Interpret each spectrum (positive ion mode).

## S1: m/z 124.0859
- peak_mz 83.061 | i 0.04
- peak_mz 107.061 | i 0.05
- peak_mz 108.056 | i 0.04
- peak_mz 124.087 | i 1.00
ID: Ion formula probably C6H10N3+. This scan alone may not settle the call. Eluted at 584 s.

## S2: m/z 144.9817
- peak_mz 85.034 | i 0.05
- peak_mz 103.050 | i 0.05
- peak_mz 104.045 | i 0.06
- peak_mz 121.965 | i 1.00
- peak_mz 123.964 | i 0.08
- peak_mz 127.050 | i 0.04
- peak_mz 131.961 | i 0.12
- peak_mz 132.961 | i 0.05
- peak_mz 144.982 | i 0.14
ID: Likely inorganic or metal-containing ion. Eluted at 575 s.

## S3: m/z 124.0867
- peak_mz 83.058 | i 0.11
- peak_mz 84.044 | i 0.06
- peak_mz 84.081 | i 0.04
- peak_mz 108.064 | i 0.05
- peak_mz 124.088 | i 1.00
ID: Ion formula C6H10N3+; adduct and structure open. Eluted at 581 s.

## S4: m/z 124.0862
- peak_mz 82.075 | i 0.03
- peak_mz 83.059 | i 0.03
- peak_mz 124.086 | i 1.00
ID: Ion formula C6H10N3+; adduct and structure open. This scan alone may not settle the call. Eluted at 579 s.

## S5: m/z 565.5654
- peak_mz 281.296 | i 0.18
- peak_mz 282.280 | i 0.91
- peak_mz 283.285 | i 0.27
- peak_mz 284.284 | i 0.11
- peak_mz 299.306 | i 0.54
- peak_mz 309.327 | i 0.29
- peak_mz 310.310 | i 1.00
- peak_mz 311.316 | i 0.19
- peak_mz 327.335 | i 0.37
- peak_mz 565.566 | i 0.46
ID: Likely N-[2-(hexadecanoylamino)ethyl]octadecanamide, CCCCCCCCCCCCCCCCCC(=O)NCCNC(=O)CCCCCCCCCCCCCCC or a close isomer (C36H72N2O2, [M+H]+). Class: Fatty Acyls. Eluted at 575 s.
Structure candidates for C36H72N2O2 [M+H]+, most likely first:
- N-[2-(hexadecanoylamino)ethyl]octadecanamide, CCCCCCCCCCCCCCCCCC(=O)NCCNC(=O)CCCCCCCCCCCCCCC, p=0.73
- something else, p=0.27

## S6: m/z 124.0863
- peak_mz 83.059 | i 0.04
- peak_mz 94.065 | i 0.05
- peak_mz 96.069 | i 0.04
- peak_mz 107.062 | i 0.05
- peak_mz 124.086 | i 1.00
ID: Ion formula C6H10N3+; adduct and structure open. Eluted at 587 s.

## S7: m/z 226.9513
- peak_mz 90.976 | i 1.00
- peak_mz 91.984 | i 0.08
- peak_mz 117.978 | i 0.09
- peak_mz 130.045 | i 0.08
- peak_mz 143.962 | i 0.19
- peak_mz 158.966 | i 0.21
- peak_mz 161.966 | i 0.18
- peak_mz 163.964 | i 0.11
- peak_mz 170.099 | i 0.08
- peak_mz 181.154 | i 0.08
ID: Reads as salt cluster ion (C3HO4F3Na3+). Eluted at 598 s.

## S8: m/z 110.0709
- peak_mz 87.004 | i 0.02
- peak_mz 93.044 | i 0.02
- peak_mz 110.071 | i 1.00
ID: Ion formula C5H8N3+; adduct and structure open. This scan alone may not settle the call. Eluted at 600 s.

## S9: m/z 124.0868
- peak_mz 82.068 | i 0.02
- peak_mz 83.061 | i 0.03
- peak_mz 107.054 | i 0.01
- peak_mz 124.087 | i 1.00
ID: Ion formula C6H10N3+; adduct and structure open. Eluted at 585 s.

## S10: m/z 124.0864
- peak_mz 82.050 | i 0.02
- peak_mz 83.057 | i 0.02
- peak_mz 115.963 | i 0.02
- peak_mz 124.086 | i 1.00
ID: Ion formula probably C6H10N3+. Eluted at 586 s.

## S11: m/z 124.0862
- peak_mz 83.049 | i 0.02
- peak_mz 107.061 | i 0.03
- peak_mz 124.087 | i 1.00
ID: C6H10N3+; most likely C6H9N3 as [M+H]+. No structure assigned. This scan alone may not settle the call. Eluted at 592 s.
Structure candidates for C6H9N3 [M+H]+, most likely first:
- 2-amino-4,6-dimethylpyrimidine, Cc1cc(C)nc(N)n1, p=0.26
- something else, p=0.74

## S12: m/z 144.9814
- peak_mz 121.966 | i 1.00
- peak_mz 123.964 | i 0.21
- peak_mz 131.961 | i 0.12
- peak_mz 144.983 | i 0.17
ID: Likely inorganic or metal-containing ion. Eluted at 601 s.

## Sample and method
Source given for the study: Homo sapiens
Acquired on: maXis
This injection: extract: SPE, 100% methanol elution; method: C18 reverse phase, positive ESI, maXis Impact HD; strain: Ruminococcus lactaris CC59 002D; medium: brain heart infusion broth; material: culture supernatant; setting: anaerobic
Dataset: HMP cultures full set
Keywords: bacteria, cultures, gut
